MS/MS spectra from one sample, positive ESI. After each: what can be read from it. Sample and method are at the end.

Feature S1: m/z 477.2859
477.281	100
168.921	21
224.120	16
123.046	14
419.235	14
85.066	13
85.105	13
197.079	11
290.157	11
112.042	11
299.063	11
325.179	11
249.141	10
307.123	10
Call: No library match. Formula: undetermined. Low-mass fragments fit 85.066 C5H9O+. tR 9.6 min.

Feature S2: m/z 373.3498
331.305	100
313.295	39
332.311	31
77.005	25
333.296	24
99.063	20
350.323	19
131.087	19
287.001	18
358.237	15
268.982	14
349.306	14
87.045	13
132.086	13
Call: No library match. Formula: undetermined. Low-mass fragments fit 87.045 C4H7O2+. tR 7.9 min.

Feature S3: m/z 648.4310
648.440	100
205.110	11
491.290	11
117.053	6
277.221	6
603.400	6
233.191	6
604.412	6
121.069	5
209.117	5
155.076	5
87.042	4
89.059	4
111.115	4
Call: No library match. Formula: undetermined. Low-mass fragments fit 89.059 C4H9O2+. Commonly read as 89.059 (polyethylene glycol unit), though other structures fit. tR 9.7 min.

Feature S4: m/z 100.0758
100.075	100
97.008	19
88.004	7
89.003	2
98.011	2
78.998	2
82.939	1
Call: Best ion formula, uncertain: C5H10NO+. Another ion of the same compound would help confirm this. tR 9.6 min.

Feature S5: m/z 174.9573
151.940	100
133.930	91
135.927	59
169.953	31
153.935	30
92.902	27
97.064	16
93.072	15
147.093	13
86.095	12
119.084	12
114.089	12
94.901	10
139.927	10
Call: Likely inorganic or metal-containing ion. tR 9.6 min.

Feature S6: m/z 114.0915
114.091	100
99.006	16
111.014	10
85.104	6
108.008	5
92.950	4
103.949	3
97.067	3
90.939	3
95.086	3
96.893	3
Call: Best ion formula, uncertain: C6H12NO+. tR 9.8 min.

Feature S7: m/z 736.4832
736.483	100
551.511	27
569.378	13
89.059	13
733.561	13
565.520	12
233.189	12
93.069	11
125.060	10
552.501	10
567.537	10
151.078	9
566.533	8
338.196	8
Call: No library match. Formula: undetermined. Low-mass fragments fit 125.060 C7H9O2+, 89.059 C4H9O2+. Commonly read as 89.059 (polyethylene glycol unit), though other structures fit. tR 9.8 min.

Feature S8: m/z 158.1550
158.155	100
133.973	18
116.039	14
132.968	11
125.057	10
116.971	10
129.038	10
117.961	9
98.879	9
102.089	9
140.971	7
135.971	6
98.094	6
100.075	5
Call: Best ion formula, uncertain: C9H20NO+. This scan alone may not settle the call. tR 8.4 min.

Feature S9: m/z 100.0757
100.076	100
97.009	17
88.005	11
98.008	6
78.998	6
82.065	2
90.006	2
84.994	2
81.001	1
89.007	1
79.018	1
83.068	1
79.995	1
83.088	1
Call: Best ion formula, uncertain: C5H10NO+. Another ion of the same compound would help confirm this. tR 8.4 min.

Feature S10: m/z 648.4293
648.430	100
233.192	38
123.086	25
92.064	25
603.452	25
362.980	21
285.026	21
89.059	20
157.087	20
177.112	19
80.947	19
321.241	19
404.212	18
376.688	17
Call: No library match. Formula: undetermined. Low-mass fragments fit 89.059 C4H9O2+. Commonly read as 89.059 (polyethylene glycol unit), though other structures fit. tR 9.1 min.

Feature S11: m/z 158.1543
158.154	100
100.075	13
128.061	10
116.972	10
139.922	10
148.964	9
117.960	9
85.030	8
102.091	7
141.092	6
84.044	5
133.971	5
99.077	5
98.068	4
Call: Best ion formula, uncertain: C9H20NO+. This scan alone may not settle the call. tR 9.2 min.

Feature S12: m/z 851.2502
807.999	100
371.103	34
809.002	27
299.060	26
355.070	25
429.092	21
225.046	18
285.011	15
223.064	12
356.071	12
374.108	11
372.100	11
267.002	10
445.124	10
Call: Likely siloxane background ion. tR 9.2 min.

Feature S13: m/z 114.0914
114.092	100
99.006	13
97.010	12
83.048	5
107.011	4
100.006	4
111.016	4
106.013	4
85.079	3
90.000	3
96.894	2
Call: Best ion formula, uncertain: C6H12NO+. This scan alone may not settle the call. tR 9.2 min.

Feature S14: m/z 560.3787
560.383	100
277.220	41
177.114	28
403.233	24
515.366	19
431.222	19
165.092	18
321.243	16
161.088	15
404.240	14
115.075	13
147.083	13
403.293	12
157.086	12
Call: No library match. Formula: undetermined. Low-mass fragments fit 165.092 C10H13O2+. tR 9.6 min.

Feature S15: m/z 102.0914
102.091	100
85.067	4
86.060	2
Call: Ion formula C5H12NO+; adduct and structure open. Possibly formed in the source. tR 8.6 min.

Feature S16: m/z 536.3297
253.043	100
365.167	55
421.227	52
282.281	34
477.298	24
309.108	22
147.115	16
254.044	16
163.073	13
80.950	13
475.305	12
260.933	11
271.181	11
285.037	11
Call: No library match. Formula: undetermined. tR 8.8 min.

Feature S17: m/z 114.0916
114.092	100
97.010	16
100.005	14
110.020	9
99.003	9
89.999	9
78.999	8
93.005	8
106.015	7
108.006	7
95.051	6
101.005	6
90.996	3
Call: Best ion formula, uncertain: C6H12NO+. tR 8.7 min.

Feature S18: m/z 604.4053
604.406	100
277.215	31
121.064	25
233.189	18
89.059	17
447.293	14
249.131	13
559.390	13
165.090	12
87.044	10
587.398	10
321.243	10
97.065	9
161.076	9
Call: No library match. Formula: undetermined. Low-mass fragments fit 89.059 C4H9O2+, 87.044 C4H7O2+. Commonly read as 89.059 (polyethylene glycol unit), though other structures fit. tR 9.8 min.

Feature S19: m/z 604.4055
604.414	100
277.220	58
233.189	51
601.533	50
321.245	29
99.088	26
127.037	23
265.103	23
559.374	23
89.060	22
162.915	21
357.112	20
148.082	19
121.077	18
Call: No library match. Formula: undetermined. Low-mass fragments fit 121.077 C7H9N2+, 89.060 C4H9O2+. Commonly read as 89.060 (polyethylene glycol unit), though other structures fit. tR 9.2 min.

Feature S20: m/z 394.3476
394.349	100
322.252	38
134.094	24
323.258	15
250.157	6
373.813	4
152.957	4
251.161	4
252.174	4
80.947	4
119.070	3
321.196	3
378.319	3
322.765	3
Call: Tentatively DODPA, CC(C)(C)CC(C)(C)c1ccc(Nc2ccc(C(C)(C)CC(C)(C)C)cc2)cc1 or a related isomer (C28H43N, [M+H]+). tR 9.0 min.

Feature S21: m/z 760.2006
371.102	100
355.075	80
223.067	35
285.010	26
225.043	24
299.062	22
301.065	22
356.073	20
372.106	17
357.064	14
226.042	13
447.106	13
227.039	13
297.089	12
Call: Likely siloxane background ion. This scan alone may not settle the call. tR 9.8 min.

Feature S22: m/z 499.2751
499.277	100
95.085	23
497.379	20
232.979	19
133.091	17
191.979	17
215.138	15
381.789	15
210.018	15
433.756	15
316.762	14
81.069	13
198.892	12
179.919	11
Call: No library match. Formula: undetermined. Low-mass fragments fit 81.069 C6H9+. tR 8.8 min.

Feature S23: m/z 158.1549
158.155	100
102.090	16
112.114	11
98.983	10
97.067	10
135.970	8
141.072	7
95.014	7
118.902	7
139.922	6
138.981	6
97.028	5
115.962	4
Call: Best ion formula, uncertain: C9H20NO+. This scan alone may not settle the call. tR 9.8 min.

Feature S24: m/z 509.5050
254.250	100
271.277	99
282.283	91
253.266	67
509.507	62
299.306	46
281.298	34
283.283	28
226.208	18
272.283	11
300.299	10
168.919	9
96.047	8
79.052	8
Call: Ion formula C32H65N2O2+; adduct and structure open. This scan alone may not settle the call. tR 9.7 min.

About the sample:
MS platform: maXis
Study design: Fecal metabolomics of infants, comparing those who responded to rotavirus vaccine with those who did not. Stool extracts were profiled by untargeted LC-MS/MS alongside blanks and pooled QC samples.
Sample: run type: blank
Title: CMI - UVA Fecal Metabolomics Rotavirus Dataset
